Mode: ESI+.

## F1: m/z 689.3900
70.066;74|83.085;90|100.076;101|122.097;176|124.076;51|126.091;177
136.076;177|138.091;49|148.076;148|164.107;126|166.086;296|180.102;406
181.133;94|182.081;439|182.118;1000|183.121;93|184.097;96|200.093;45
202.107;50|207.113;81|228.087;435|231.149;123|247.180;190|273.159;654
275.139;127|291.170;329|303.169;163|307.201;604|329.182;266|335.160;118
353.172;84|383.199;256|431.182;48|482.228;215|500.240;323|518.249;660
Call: By mass alone: 164.107 C10H14NO+, 136.076 C8H10NO+, 126.091 C7H12NO+, 124.076 C7H10NO+, 122.097 C8H12N+, 100.076 C5H10NO+, 83.085 C6H11+, 70.066 C4H8N+. RT = 210 s

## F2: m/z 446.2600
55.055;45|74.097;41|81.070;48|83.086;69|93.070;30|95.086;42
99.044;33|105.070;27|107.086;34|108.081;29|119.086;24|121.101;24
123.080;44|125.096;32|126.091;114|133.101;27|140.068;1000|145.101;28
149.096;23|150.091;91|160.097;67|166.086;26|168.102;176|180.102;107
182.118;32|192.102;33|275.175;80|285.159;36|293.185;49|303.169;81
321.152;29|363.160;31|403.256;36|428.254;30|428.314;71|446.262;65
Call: By mass alone: 150.091 C9H12NO+, 126.091 C7H12NO+, 83.086 C6H11+. RT = 210 s

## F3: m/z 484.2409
55.055;49 "C4H7+"|81.070;36|83.086;88 "C6H11+"|84.081;25|93.070;25|95.086;30
108.081;21|110.071;42 "C5H8N3+"|119.086;31|126.091;119 "C7H12NO+"|133.101;20|147.116;20
152.071;83 "C8H10NO2+"|156.077;50 "C6H10N3O2+"|164.071;38|166.086;45 "C9H12NO2+"|168.102;42 "C9H14NO2+"|178.086;21
180.102;127 "C10H14NO2+"|194.081;39|271.144;69 "C16H19N2O2+"|299.140;34|313.154;22|331.165;249 "C18H23N2O4+"
341.150;25|359.160;1000 "C19H23N2O5+"|360.164;81
Call: Likely formula C26H33N3O6 ([M+H]+, ion C26H34N3O6+). Likely class: Tetrapyrroles and derivatives. RT = 208 s

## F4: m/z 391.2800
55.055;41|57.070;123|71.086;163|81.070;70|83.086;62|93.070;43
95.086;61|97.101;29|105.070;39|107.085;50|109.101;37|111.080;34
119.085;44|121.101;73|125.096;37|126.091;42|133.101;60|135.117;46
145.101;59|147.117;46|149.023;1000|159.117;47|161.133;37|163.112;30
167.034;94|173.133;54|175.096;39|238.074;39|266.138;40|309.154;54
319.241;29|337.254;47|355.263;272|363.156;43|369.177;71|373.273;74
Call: By mass alone: 173.133 C13H17+, 145.101 C11H13+, 133.101 C10H13+, 121.101 C9H13+, 107.085 C8H11+, 95.086 C7H11+, 83.086 C6H11+, 81.070 C6H9+, 71.086 C5H11+, 57.070 C4H9+. RT = 209 s

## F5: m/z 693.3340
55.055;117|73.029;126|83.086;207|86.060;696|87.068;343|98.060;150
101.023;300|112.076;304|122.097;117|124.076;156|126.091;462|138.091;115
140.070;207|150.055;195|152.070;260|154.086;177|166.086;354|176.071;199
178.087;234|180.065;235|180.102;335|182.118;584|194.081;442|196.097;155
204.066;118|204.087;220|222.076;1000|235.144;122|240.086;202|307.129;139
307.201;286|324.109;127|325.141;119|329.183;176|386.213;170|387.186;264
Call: By mass alone: 154.086 C8H12NO2+, 152.070 C8H10NO2+, 140.070 C7H10NO2+, 126.091 C7H12NO+, 124.076 C7H10NO+, 122.097 C8H12N+, 112.076 C6H10NO+, 101.023 C4H5O3+, 98.060 C5H8NO+, 86.060 C4H8NO+, 83.086 C6H11+, 73.029 C3H5O2+, 55.055 C4H7+. RT = 209 s

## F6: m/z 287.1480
55.018;34|67.055;43 "C5H7+"|69.034;1000 "C4H5O+"|69.070;167 "C5H9+"|81.070;83 "C6H9+"|83.049;33
83.086;34|87.044;244 "C4H7O2+"|91.054;30|93.070;43 "C7H9+"|95.085;65 "C7H11+"|97.065;235 "C6H9O+"
101.060;39|105.070;35|107.085;86 "C8H11+"|109.101;58 "C8H13+"|114.128;27|115.075;110 "C6H11O2+"
119.085;31|121.101;33|131.085;39|133.101;38|145.101;45 "C11H13+"|147.117;28
149.096;28|154.123;34|155.070;55 "C8H11O3+"|159.117;36|172.088;100 "C12H12O+•"|172.133;80
173.133;38|215.143;34|229.074;60|233.153;80|247.085;98|251.163;55
Call: Best ion formula, uncertain: C14H23O6+. RT = 204 s

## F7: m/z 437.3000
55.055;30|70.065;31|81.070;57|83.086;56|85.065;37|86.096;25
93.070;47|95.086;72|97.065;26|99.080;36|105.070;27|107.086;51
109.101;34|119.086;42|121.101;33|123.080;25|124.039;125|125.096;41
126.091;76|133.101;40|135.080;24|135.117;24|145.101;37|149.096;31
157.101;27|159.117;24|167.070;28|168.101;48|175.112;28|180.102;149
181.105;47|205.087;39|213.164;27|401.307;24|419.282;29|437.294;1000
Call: By mass alone: 159.117 C12H15+, 157.101 C12H13+, 145.101 C11H13+, 135.117 C10H15+, 133.101 C10H13+, 126.091 C7H12NO+, 125.096 C8H13O+, 124.039 C6H6NO2+, 123.080 C8H11O+, 121.101 C9H13+, 119.086 C9H11+, 109.101 C8H13+, 107.086 C8H11+, 105.070 C8H9+, 99.080 C6H11O+, 97.065 C6H9O+, 95.086 C7H11+, 93.070 C7H9+, 86.096 C5H12N+, 85.065 C5H9O+, 83.086 C6H11+, 81.070 C6H9+, 70.065 C4H8N+, 55.055 C4H7+. RT = 205 s

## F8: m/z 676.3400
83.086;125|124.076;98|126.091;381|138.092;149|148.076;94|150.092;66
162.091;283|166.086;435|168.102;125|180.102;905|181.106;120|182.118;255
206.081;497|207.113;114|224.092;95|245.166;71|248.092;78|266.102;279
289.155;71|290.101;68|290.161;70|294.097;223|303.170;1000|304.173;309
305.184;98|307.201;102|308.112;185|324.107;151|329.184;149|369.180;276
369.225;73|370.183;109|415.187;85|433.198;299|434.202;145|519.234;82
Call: By mass alone: 150.092 C9H12NO+, 138.092 C8H12NO+, 126.091 C7H12NO+, 124.076 C7H10NO+, 83.086 C6H11+. RT = 213 s

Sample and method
Organism or sample type: Homo sapiens
MS platform: Q Exactive
Extract: ethanol-water (9:1)
Clinical group: healthy
Method: C18 positive ESI, Q Exactive
Material: feces
Dataset: Amerindians UrbanizationGradient
Repository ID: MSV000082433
